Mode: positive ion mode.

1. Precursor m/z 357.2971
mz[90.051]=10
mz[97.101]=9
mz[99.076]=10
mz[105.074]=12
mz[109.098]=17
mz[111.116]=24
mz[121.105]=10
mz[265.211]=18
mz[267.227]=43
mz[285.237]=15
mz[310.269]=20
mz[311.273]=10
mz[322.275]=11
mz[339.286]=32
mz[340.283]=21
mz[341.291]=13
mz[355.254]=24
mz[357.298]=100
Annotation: Precursor loses H2O to 339.286. Small ions: 111.116 C8H15+, 97.101 C7H13+. Elutes at 1258 s.

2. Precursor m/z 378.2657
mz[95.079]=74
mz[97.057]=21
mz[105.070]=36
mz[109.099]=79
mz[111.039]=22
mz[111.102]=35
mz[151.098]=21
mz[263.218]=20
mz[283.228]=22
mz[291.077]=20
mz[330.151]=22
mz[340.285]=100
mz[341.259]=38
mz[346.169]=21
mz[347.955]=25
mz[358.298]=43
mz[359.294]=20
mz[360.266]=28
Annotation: Unassigned. Elutes at 1259 s.

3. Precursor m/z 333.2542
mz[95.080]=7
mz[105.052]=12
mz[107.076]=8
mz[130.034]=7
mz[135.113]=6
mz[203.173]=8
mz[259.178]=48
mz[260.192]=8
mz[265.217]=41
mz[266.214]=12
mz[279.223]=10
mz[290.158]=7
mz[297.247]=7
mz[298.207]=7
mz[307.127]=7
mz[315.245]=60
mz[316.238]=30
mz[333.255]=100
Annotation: Tentative formulas, best first: C20H33N2O2+ 0.87. If right, neutral C20H32N2O2, [M+H]+. Under C20H33N2O2+: fragments: 315.245 C20H31N2O+, 265.217 C17H29O2+, 259.178 C16H23N2O+, 203.173 C10H23N2O2+, 135.113 C5H15N2O2+. Elutes at 1261 s.

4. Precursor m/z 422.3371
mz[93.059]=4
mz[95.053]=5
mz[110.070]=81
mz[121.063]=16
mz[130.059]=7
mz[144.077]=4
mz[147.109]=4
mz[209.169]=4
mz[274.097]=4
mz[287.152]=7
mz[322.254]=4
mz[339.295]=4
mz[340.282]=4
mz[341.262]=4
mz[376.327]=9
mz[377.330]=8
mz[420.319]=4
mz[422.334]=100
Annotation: Tentative formulas, best first: C24H44N3O3+ 0.22. Precursor loses CH2O2 to 376.327. Elutes at 1262 s.

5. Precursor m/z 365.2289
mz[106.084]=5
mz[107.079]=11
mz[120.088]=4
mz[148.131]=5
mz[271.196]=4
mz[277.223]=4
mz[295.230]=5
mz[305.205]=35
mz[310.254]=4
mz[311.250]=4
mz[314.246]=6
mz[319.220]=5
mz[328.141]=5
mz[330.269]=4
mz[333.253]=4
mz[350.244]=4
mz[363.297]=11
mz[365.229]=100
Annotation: Precursor loses CH2O2 to 319.220, C2H4O2 to 305.205. Small ions: 148.131 C7H18NO2+. Elutes at 1262 s.

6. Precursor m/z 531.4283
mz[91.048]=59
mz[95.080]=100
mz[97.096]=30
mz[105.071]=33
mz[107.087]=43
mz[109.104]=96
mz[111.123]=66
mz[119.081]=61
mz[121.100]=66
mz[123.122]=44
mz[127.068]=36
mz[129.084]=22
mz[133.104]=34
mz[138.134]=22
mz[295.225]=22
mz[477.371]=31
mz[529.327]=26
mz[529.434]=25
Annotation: Small ions: 107.087 C8H11+. Elutes at 1270 s.

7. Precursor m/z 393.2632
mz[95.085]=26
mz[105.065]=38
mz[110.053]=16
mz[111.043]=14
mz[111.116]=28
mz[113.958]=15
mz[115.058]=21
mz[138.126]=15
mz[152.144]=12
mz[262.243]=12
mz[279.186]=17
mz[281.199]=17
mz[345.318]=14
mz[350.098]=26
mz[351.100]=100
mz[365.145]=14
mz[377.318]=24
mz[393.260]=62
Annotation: Small ions: 152.144 C10H18N+, 111.116 C8H15+. Elutes at 1271 s.

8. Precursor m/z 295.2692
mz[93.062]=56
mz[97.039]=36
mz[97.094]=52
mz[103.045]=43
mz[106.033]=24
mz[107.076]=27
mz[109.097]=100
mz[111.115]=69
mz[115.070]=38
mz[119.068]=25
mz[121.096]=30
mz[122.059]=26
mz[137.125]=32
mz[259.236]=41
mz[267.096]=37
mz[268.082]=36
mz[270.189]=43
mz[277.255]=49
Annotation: Precursor loses H2O to 277.255. Small ions: 111.115 C8H15+. Elutes at 1277 s.

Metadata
Organism or sample type: Bacteria (unidentified marine isolate)
Acquired on: micrOTOF-Q II
Preparation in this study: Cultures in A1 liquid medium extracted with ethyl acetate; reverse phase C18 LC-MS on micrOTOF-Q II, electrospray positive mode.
Sample: method: C18 reverse phase, ESI positive, micrOTOF-Q II; insecticidal activity class: C; medium: A1 liquid medium; extract: ethyl acetate; material: bacterial culture extract
Data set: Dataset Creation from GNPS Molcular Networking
Keywords: Marine, Bacteria
